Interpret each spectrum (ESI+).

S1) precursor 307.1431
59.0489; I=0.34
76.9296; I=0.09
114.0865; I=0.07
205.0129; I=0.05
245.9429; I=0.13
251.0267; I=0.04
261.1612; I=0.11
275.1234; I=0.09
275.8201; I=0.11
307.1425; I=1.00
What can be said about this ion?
The ion is C17H20N2NaO2+. This ion alone may not settle the call. Retention time: 14.6 min.

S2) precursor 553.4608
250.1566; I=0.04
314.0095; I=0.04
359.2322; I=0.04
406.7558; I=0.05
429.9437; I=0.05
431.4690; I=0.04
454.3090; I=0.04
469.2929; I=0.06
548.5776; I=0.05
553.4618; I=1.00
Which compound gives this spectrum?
Ion formula probably C35H62NaO3+. This ion alone may not settle the call. Retention time: 14.7 min.

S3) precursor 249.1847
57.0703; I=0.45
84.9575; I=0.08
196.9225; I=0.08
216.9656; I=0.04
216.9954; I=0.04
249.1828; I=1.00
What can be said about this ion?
Candidate ion formulas, none certain: C16H25O2+ (score 0.17, explains 40%). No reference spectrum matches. Retention time: 14.7 min.

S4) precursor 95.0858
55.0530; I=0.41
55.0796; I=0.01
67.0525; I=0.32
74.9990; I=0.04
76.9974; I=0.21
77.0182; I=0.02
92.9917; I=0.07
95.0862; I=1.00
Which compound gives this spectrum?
Ion formula probably C7H11+. Retention time: 14.7 min.

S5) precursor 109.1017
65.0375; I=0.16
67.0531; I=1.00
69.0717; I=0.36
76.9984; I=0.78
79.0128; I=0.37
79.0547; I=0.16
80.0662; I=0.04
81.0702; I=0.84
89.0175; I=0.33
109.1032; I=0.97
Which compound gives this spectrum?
Precursor loses C2H4 to 81.0702. Formula: undetermined. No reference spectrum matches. Retention time: 14.7 min.

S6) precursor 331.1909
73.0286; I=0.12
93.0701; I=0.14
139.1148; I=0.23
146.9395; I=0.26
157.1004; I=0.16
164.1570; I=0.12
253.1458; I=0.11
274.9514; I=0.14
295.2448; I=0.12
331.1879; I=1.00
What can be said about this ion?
Formula: undetermined. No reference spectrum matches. Retention time: 14.8 min.

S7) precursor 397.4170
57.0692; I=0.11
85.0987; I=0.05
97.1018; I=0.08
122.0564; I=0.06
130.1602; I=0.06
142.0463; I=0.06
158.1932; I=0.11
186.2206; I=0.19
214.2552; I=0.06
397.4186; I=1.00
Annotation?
Formula: undetermined. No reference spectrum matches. Retention time: 14.8 min.

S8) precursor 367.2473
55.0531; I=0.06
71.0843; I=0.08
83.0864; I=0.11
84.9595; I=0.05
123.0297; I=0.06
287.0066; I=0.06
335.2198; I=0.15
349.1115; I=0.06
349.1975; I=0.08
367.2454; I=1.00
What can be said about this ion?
Ion formula probably C19H36NaO5+. Retention time: 14.9 min.

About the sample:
Organism or sample type: Mus musculus
Acquired on: 6545 Q-TOF LC/MS
Preparation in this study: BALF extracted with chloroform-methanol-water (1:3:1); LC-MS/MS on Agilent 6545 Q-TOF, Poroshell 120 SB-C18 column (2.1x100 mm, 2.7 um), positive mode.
Run details: material: bronchoalveolar lavage fluid; extract: chloroform-methanol-water (1:3:1); latitude and longitude as deposited: 40.00 N, 83.02 W; treatment: untreated; health: healthy
Data set: Metadata upload MSV000089900 -GNPS - Untargeted metabolomics of mice BALF (treatment of ARDS with engineered EVs) (POSITIVE mode)
Repository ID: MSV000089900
